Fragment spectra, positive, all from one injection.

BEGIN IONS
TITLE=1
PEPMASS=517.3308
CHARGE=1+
53.039 6 C4H5+
55.055 20 C4H7+
65.039 6 C5H5+
67.054 28 C5H7+
79.054 27 C6H7+
81.070 28 C6H9+
82.073 8
91.054 44 C7H7+
92.004 12
92.058 7
93.070 18 C7H9+
94.074 7
95.050 12 C6H7O+
95.086 16 C7H11+
105.070 36 C8H9+
106.074 8
107.085 16 C8H11+
109.102 6 C8H13+
117.070 6 C9H9+
119.086 19 C9H11+
121.102 8 C9H13+
126.022 29 C2H8NO3S+
128.018 29
131.086 9 C10H11+
133.101 14 C10H13+
135.117 7 C10H15+
145.102 10 C11H13+
147.117 7 C11H15+
159.117 9 C12H15+
161.132 6 C12H17+
201.164 9 C15H21+
210.060 7
215.180 7 C16H23+
466.284 41
484.295 45
502.306 100 C25H46N2O6S+•
END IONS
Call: Ion C26H49N2O6S+, likely [M+NH4]+ of C26H45NO6S; structure open. Estimated probability 0.73. RT = 246 s Energy setting: 53.
Ranked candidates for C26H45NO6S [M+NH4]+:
11% Taurodeoxycholic acid, CC(CCC(=O)NCCS(=O)(=O)O)C1CCC2C3CCC4CC(O)CCC4(C)C3CC(O)C12C
89% none of these

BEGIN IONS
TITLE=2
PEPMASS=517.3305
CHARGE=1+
55.055 19 C4H7+
65.039 5 C5H5+
67.054 26 C5H7+
69.070 5 C5H9+
79.054 29 C6H7+
81.070 28 C6H9+
91.054 46 C7H7+
92.058 7
93.070 24 C7H9+
95.049 12 C6H7O+
95.085 15 C7H11+
105.070 30 C8H9+
106.073 9
107.086 18 C8H11+
109.101 8 C8H13+
117.070 9 C9H9+
119.086 18 C9H11+
120.089 7
121.101 10 C9H13+
126.022 29 C2H8NO3S+
128.018 29
128.062 6
129.070 7 C10H9+
131.086 9 C10H11+
133.101 13 C10H13+
135.117 12 C10H15+
145.102 7 C11H13+
147.117 9 C11H15+
149.133 8 C11H17+
159.117 8 C12H15+
161.133 7 C12H17+
201.165 7 C15H21+
215.180 7 C16H23+
466.285 35
484.295 53
502.306 100
END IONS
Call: Ion formula probably C26H49N2O6S+. Estimated probability 0.88. RT = 249 s Energy setting: 53.

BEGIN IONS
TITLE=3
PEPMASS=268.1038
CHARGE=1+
92.004 8
94.040 4 C4H4N3+ (C6H10N2O4 lost)
95.043 4
119.035 13 C5H3N4+ (C5H11NO4 lost)
120.039 13
136.062 100 C5H6N5+ (C5H8O4 lost)
137.046 5 C5H5N4O+ (C5H9NO3 lost)
137.066 70
138.049 6
END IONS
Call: Tentatively Adenosine, Nc1ncnc2c1ncn2C1OC(CO)C(O)C1O (C10H13N5O4, [M+H]+). Class: Purine nucleosides. Estimated probability 0.62. RT = 256 s Energy setting: 53.
Ranked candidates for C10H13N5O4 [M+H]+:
62% Adenosine, Nc1ncnc2c1ncn2C1OC(CO)C(O)C1O
9% Nc1ncnc2c1ncn2C(CO)OC(C=O)CO
29% none of these

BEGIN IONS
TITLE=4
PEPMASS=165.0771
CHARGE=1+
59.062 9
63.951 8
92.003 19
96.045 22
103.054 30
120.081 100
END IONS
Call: Composition C7H9N4O+; not identified further. A better scan would help confirm this. Some main peaks are unassigned, so the spectrum may be mixed. RT = 256 s Energy setting: 53.

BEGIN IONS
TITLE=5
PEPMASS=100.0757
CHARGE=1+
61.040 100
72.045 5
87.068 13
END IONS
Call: Ion C5H10NO+, likely [M+H]+ of C5H9NO; structure open. Some main peaks are unassigned, so the spectrum may be mixed. RT = 262 s Energy setting: 53.

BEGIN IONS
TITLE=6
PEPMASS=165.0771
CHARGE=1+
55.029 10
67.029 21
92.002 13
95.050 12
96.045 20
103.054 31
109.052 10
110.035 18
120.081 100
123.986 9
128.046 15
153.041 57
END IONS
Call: Composition C7H9N4O+; not identified further. A better scan would help confirm this. Some main peaks are unassigned, so the spectrum may be mixed. RT = 265 s Energy setting: 53.

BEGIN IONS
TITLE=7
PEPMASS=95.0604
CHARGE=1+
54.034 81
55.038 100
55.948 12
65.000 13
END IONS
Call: Ion formula probably C5H7N2+. Some main peaks are unassigned, so the spectrum may be mixed. RT = 266 s Energy setting: 53.

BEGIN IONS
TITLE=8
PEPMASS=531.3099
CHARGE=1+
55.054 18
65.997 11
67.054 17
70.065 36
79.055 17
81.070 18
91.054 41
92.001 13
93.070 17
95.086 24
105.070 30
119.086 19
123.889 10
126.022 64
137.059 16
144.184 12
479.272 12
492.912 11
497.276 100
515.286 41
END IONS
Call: Small ions: 119.086 C9H11+, 105.070 C8H9+, 95.086 C7H11+, 93.070 C7H9+, 91.054 C7H7+, 81.070 C6H9+, 79.055 C6H7+, 70.065 C4H8N+, 67.054 C5H7+, 55.054 C4H7+. Possible markers: 91.054 (benzyl or tropylium), 70.065 (proline immonium). RT = 268 s Energy setting: 53.

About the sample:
Organism: Mus musculus
Acquired on: Thermo Q Exactive Orbitrap
Study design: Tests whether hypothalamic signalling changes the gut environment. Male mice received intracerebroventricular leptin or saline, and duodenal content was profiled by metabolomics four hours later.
Material: duodenum intestinal content
Time: 4 h after injection
Treatment: vehicle (saline)
Sample: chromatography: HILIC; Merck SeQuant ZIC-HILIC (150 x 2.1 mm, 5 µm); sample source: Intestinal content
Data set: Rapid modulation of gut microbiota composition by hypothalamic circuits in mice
